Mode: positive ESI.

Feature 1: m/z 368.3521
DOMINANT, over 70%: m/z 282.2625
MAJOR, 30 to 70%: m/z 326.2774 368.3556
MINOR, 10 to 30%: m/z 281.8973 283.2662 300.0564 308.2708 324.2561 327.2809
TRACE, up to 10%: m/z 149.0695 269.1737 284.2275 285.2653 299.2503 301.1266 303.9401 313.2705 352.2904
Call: Tentative composition C23H46NO2+. This scan alone may not settle the call. Much of the strong signal is not assigned to this ion. Elutes at 11.1 min.

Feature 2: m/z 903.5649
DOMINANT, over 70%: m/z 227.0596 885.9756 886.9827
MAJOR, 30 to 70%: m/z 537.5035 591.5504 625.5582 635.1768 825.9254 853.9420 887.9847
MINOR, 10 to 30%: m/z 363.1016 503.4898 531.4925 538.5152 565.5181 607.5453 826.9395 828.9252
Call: Tentative composition C55H75N4O7+. This scan alone may not settle the call. Elutes at 11.1 min.

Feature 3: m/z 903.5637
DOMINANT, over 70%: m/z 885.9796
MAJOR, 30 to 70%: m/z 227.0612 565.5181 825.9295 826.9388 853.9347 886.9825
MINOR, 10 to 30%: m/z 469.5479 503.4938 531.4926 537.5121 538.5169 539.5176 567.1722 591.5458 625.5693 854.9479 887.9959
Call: Tentative composition C55H75N4O7+. This scan alone may not settle the call. Elutes at 11.2 min.

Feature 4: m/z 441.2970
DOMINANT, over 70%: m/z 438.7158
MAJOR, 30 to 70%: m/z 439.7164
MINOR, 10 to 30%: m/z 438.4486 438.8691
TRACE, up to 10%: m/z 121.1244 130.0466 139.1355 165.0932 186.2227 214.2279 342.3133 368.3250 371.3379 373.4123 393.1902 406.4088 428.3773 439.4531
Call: Tentative composition C26H42NaO4+. This scan alone may not settle the call. Much of the strong signal is not assigned to this ion. Elutes at 11.2 min.

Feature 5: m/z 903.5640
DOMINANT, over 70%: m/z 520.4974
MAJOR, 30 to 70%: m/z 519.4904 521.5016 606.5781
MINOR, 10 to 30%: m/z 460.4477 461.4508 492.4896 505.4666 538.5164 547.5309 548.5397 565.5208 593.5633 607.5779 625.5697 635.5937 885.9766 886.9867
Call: Tentative composition C55H75N4O7+. This scan alone may not settle the call. Elutes at 11.5 min.

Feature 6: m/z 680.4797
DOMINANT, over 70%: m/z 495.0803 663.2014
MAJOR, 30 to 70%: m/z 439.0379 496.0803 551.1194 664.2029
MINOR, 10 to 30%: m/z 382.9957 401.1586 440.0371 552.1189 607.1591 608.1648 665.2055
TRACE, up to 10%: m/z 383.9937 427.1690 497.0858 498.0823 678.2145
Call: Tentative composition C42H67NO4P+. This scan alone may not settle the call. Much of the strong signal is not assigned to this ion. Elutes at 11.7 min.

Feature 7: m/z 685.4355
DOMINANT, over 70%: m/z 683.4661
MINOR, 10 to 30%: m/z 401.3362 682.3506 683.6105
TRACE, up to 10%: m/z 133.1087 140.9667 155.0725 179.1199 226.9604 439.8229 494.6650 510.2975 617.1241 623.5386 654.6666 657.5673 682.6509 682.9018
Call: Tentative composition C42H63NaO4P+. This ion alone may not settle the call. Elutes at 11.8 min.

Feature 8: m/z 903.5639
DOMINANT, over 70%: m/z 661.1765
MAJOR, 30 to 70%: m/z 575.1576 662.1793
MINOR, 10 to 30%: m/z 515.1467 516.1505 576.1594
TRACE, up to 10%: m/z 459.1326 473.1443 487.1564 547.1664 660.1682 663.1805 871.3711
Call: Tentative composition C55H75N4O7+. This scan alone may not settle the call. Much of the strong signal is not assigned to this ion. Elutes at 12.0 min.

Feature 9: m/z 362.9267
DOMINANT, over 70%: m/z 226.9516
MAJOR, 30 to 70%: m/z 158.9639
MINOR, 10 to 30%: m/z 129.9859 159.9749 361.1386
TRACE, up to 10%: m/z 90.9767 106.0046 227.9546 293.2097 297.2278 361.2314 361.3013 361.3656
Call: Reads as inorganic or metal-containing ion. Elutes at 12.3 min.

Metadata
Organism: Cyanobacteria
Acquired on: maXis
Preparation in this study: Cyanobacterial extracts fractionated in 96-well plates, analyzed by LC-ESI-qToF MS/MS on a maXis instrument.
Method: LC-ESI-qToF MS/MS, maXis
Project: Cyanobacteria
